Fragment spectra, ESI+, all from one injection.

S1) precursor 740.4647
80.9481; 25
87.0443; 226 [C4H7O2+]
89.0598; 1000 [C4H9O2+ from *CCOCCO]
107.0704; 20
117.0910; 23
131.0707; 43 [C6H11O3+]
133.0860; 591 [C6H13O3+ from *CCOCCOCCO]
177.1128; 165 [C8H17O4+ from *CCOCCOCCOCCO]
221.1393; 25
447.3493; 30
477.3746; 24
Identity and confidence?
Likely HO-PEG16-OH, OCCOCCOCCOCCOCCOCCOCCOCCOCCOCCOCCOCCOCCOCCOCCOCCO (C32H66O17, [M+NH4]+). Class: Organooxygen compounds. Observed at 2.3 min.
Candidates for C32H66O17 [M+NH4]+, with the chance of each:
HO-PEG16-OH, OCCOCCOCCOCCOCCOCCOCCOCCOCCOCCOCCOCCOCCOCCOCCOCCO: 0.84
not listed: 0.16

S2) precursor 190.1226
73.0286; 37
73.0649; 14 [C4H9O+]
80.9480; 63
83.0855; 9
107.9058; 32
113.9639; 10
116.9662; 37
118.0863; 15
125.0708; 11
131.9300; 12
139.9823; 46
143.9272; 9
148.0755; 59 [C9H10NO+ (C3H6 lost)]
148.9327; 15
149.9403; 40
161.0838; 61 [C10H11NO+•]
166.9430; 55
167.9496; 9
167.9774; 73
172.1123; 251 [C12H14N+ (H2O lost)]
175.0994; 303 [C11H13NO+•]
190.1227; 1000 [C12H16NO+ (precursor)]
What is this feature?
Likely formula C12H15NO ([M+H]+, ion C12H16NO+). Observed at 2.4 min.

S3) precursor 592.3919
59.0497; 74 [C3H7O+]
87.0442; 222 [C4H7O2+]
89.0598; 1000 [C4H9O2+]
103.0755; 45 [C5H11O2+]
131.0702; 55 [C6H11O3+]
133.0860; 637 [C6H13O3+]
147.1018; 43 [C7H15O3+]
175.0971; 51 [C8H15O4+]
177.1122; 160 [C8H17O4+]
191.1285; 32
What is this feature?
Likely formula C26H54O13 ([M+NH4]+, ion C26H58NO13+). Class: Organooxygen compounds. Observed at 2.3 min.
Candidates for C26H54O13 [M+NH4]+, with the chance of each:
CCOCCOCCOCCOCCOCCOCCOCCOCCOCCOCCOCCOCCO: 0.43
OCCOCCOCCOCCOCCOCCCCOCCOCCOCCOCCOCCOCCO: 0.05
not listed: 0.52

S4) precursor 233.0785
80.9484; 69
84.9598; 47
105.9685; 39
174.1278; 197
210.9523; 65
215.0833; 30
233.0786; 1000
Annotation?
Tentative composition C11H14NaO4+. This scan alone may not settle the call. Observed at 2.5 min.

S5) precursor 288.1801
56.0500; 97 [C3H6N+]
58.0656; 206 [C3H8N+]
72.0811; 423 [C4H10N+]
74.0603; 472 [C3H8NO+]
81.0701; 208 [C6H9+]
83.0732; 28
95.0857; 43 [C7H11+]
100.0757; 1000 [C5H10NO+]
115.0392; 134 [C5H7O3+ from *C(=O)CCC(=O)OC]
123.1169; 731 [C9H15+]
133.0500; 32
156.1385; 350 [C9H18NO+ from *C1CC(C)(C)N(O)C(C)(C)C1]
242.9074; 32
288.1815; 80 [C14H26NO5+ (precursor)]
What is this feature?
Likely COC(=O)CCC(=O)OC1CC(C)(C)N(O)C(C)(C)C1 (C14H25NO5, [M+H]+). Observed at 2.4 min.
Candidates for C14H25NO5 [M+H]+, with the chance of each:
COC(=O)CCC(=O)OC1CC(C)(C)N(O)C(C)(C)C1: 0.73
not listed: 0.27

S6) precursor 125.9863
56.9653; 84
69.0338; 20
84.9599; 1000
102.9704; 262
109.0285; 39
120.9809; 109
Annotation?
Likely calcium adduct ion: CaC3H4NO2+. Observed at 2.5 min.

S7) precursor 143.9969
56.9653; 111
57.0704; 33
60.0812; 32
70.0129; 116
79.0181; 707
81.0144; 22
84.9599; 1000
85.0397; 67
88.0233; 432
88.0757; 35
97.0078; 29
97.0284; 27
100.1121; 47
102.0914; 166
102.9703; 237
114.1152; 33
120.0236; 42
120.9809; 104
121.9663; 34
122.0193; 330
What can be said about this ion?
Small ions: 79.0181 C5H3O+. No formula scored well. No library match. Observed at 2.4 min.

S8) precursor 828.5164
73.0652; 30
87.0442; 237 [C4H7O2+]
89.0598; 1000 [C4H9O2+ from *CCOCCO]
131.0704; 64 [C6H11O3+]
133.0861; 581 [C6H13O3+ from *CCOCCOCCO]
175.0965; 26
177.1121; 128 [C8H17O4+ from *CCOCCOCCOCCO]
221.1391; 23
447.3508; 27
What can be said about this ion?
Likely OCCOCCOCCOCCOCCOCCOCCOCCOCCOCCOCCOCCOCCOCCOCCOCCOCCOCCO (C36H74O19, [M+NH4]+). Class: Organooxygen compounds. Observed at 2.4 min.
Candidates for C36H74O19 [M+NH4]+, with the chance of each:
OCCOCCOCCOCCOCCOCCOCCOCCOCCOCCOCCOCCOCCOCCOCCOCCOCCOCCO: 0.70
not listed: 0.30

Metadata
Source given for the study: environmental samples
Mass spectrometer: Q Exactive
Study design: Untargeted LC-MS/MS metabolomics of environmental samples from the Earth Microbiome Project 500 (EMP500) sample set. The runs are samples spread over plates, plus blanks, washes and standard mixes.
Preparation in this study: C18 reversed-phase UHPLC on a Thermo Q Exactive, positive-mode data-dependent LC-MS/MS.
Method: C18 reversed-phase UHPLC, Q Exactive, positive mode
Data set: EMP 500 Metabolomics
